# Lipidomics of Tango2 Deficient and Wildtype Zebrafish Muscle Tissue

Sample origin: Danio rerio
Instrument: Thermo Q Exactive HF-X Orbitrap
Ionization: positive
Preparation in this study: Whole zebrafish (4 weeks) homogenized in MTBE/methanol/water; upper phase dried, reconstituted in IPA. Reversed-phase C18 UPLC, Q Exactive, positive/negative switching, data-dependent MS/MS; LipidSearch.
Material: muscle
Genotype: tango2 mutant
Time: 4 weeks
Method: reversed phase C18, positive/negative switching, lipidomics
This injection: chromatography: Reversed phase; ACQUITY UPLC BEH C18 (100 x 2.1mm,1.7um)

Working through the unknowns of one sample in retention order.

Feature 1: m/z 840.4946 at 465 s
184.0737	100
162.9560	40	C2H5KO4P+
86.0970	33	C5H12N+
781.4255	8	C43H67KO8P+ loss of C3H9N
185.0770	6
301.6849	4
-> Probably PC 38:8, C46H76NO8P, as [M+K]+. Another ion of the same compound would help confirm this.

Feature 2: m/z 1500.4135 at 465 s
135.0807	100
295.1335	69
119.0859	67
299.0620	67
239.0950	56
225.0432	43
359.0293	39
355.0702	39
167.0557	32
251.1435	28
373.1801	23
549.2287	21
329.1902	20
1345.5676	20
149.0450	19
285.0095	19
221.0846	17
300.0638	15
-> Reads as siloxane background ion. A better scan would help confirm this.

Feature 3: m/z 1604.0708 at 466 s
184.0736	100	C5H15NO4P+
802.5410	5
-> Probably PC 38:8, C46H76NO8P, as [2M+H]+. Another ion of the same compound would help confirm this.

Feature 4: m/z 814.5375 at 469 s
184.0735	100
86.0970	8	C5H12N+
125.0001	4
-> Tentative composition C45H78NNaO8P+. The call may need more than this one scan.

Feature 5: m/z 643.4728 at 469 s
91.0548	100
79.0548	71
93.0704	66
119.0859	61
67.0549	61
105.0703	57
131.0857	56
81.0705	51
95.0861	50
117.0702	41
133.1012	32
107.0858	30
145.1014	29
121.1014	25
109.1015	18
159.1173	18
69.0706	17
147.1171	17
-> Fragments with one fitting formula: 159.1173 C12H15+, 147.1171 C11H15+, 145.1014 C11H13+, 133.1012 C10H13+, 131.0857 C10H11+, 121.1014 C9H13+, 119.0859 C9H11+, 117.0702 C9H9+, 109.1015 C8H13+, 107.0858 C8H11+, 105.0703 C8H9+, 95.0861 C7H11+, 93.0704 C7H9+, 91.0548 C7H7+, 81.0705 C6H9+, 79.0548 C6H7+, 69.0706 C5H9+, 67.0549 C5H7+.

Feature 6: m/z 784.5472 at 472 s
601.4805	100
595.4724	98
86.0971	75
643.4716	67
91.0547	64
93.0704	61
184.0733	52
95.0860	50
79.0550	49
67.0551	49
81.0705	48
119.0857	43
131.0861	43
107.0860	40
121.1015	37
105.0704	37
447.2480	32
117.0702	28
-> Fragments with one fitting formula: 131.0861 C10H11+, 121.1015 C9H13+, 119.0857 C9H11+, 117.0702 C9H9+, 107.0860 C8H11+, 105.0704 C8H9+, 95.0860 C7H11+, 93.0704 C7H9+, 91.0547 C7H7+, 86.0971 C5H12N+, 81.0705 C6H9+, 79.0550 C6H7+, 67.0551 C5H7+. The spectrum may be mixed.

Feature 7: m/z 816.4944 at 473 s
162.9559	100	C2H5KO4P+
184.0737	70
86.0971	61	C5H12N+
757.4207	24
185.0769	8
633.4315	7
710.7825	7
595.4708	6
71.0736	6
146.9818	6
692.4702	5
89.0602	5
-> Probably PC 36:6, C44H76NO8P, as [M+K]+. Another ion of the same compound would help confirm this.

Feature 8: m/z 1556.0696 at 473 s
184.0737	100	C5H15NO4P+
778.5391	5
-> Lipid PC 36:6 (C44H76NO8P, [2M+H]+); chains and positions are not fixed. Another ion of the same compound would help confirm this.

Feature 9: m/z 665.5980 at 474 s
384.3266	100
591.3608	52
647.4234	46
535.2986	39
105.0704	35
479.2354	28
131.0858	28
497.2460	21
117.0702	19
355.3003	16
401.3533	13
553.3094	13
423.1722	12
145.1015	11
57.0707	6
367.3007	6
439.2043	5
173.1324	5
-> Fragments with one fitting formula: 145.1015 C11H13+, 131.0858 C10H11+, 117.0702 C9H9+, 105.0704 C8H9+.

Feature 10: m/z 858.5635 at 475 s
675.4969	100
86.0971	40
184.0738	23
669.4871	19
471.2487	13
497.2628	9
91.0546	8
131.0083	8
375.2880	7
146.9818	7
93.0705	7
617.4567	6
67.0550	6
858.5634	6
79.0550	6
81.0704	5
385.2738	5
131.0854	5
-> Fragments with one fitting formula: 93.0705 C7H9+, 91.0546 C7H7+, 86.0971 C5H12N+, 81.0704 C6H9+, 79.0550 C6H7+, 67.0550 C5H7+.

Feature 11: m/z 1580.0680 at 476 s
184.0737	100	C5H15NO4P+
-> Tentative composition C90H153N2O16P2+.

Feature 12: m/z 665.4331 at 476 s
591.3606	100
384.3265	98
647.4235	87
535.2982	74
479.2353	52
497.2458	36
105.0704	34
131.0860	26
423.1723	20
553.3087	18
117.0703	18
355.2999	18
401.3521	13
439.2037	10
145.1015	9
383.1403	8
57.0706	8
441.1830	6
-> Mass differences fit H2O to 647.4235. Fragments with one fitting formula: 145.1015 C11H13+, 131.0860 C10H11+, 117.0703 C9H9+, 105.0704 C8H9+, 57.0706 C4H9+. Formula candidates: C43H57N2O4+ 0.35.

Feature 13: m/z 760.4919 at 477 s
619.4734	100
184.0736	98	C5H15NO4P+
335.2586	77	C21H35O3+
81.0705	44	C6H9+
95.0861	41	C7H11+
93.0706	41	C7H9+
59.0612	40
67.0549	39	C5H7+
79.0549	38	C6H7+
121.1016	36	C9H13+
119.0858	34	C9H11+
91.0548	34	C7H7+
107.0860	26	C8H11+
131.0856	26	C10H11+
105.0703	26	C8H9+
109.1016	21	C8H13+
145.1010	19	C11H13+
133.1013	19	C10H13+
-> Composition C43H71NO8P+; not identified further. Class: Glycerophospholipids.

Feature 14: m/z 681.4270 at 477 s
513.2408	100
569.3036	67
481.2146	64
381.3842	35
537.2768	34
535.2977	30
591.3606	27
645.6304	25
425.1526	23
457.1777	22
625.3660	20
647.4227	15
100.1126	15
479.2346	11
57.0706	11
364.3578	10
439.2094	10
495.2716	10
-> Mass differences fit C4H8 to 625.3660. Fragments with one fitting formula: 100.1126 C6H14N+, 57.0706 C4H9+. Formula candidates: C43H57N2O5+ 0.34.

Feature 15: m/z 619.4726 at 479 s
93.0704	100	C7H9+
67.0549	80	C5H7+
95.0860	80	C7H11+
79.0548	78	C6H7+
81.0705	76	C6H9+
91.0547	71	C7H7+
121.1015	51	C9H13+
107.0860	51	C8H11+
335.2581	51
131.0856	49	C10H11+
119.0859	49	C9H11+
105.0704	42	C8H9+
117.0704	34	C9H9+
109.1016	32	C8H13+
133.1014	31	C10H13+
145.1012	30	C11H13+
135.1169	27	C10H15+
159.1172	25	C12H15+
-> Tentative composition C41H63O4+.

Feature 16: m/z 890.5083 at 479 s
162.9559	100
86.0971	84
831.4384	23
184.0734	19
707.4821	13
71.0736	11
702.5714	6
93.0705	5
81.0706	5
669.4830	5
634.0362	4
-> Mass differences fit C3H9N to 831.4384. Fragments with one fitting formula: 93.0705 C7H9+, 86.0971 C5H12N+, 81.0706 C6H9+.

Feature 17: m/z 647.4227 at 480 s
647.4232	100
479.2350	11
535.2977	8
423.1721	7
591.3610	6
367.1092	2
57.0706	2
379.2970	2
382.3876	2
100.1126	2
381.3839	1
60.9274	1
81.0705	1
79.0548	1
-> Mass differences fit C4H8 to 591.3610. Fragments with one fitting formula: 100.1126 C6H14N+, 81.0705 C6H9+, 57.0706 C4H9+. Formula candidates: C43H55N2O3+ 0.20.

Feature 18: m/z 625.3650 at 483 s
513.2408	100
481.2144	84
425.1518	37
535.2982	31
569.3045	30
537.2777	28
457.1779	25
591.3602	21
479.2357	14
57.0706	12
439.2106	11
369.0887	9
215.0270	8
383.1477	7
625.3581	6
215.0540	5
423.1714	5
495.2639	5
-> Mass differences fit C4H8 to 569.3045. Fragments with one fitting formula: 57.0706 C4H9+.

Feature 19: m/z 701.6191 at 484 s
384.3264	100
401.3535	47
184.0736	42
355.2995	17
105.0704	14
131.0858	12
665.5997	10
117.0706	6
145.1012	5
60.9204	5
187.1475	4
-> Fragments with one fitting formula: 131.0858 C10H11+, 117.0706 C9H9+, 105.0704 C8H9+.

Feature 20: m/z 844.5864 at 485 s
184.0737	100	C5H15NO4P+
86.0971	8	C5H12N+
-> Tentative composition C49H83NO8P+. Class: Glycerophospholipids.

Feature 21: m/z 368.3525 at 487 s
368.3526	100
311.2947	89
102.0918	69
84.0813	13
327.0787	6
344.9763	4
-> Tentative composition C23H46NO2+. The spectrum may be mixed.

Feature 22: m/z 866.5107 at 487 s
184.0737	100
162.9560	74	C2H5KO4P+
86.0970	65	C5H12N+
807.4371	24	C45H69KO8P+ loss of C3H9N
683.5063	12
60.9198	7
71.0738	5
301.6864	5
-> Probably PC 40:9, C48H78NO8P, as [M+K]+. Another ion of the same compound would help confirm this.

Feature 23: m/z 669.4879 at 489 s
91.0548	100	C7H7+
93.0704	81	C7H9+
79.0549	80	C6H7+
131.0858	68	C10H11+
67.0550	67	C5H7+
105.0705	57	C8H9+
117.0703	54	C9H9+
81.0705	49	C6H9+
119.0859	48	C9H11+
95.0861	46	C7H11+
107.0861	30	C8H11+
145.1013	30	C11H13+
133.1016	29	C10H13+
159.1169	23	C12H15+
129.0703	22	C10H9+
121.1015	20	C9H13+
143.0858	19	C11H11+
55.0551	16	C4H7+
-> Tentative composition C43H66NaO4+. Another ion of the same compound would help confirm this.

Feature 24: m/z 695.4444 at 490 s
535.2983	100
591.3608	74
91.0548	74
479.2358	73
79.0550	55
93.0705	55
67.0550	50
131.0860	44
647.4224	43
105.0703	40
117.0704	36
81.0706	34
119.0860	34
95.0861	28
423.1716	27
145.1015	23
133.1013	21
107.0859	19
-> Fragments with one fitting formula: 145.1015 C11H13+, 133.1013 C10H13+, 131.0860 C10H11+, 119.0860 C9H11+, 117.0704 C9H9+, 107.0859 C8H11+, 105.0703 C8H9+, 95.0861 C7H11+, 93.0705 C7H9+, 91.0548 C7H7+, 81.0706 C6H9+, 79.0550 C6H7+, 67.0550 C5H7+.

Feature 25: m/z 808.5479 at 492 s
184.0737	100	C5H15NO4P+
86.0971	6	C5H12N+
-> Tentative composition C45H79NO9P+.
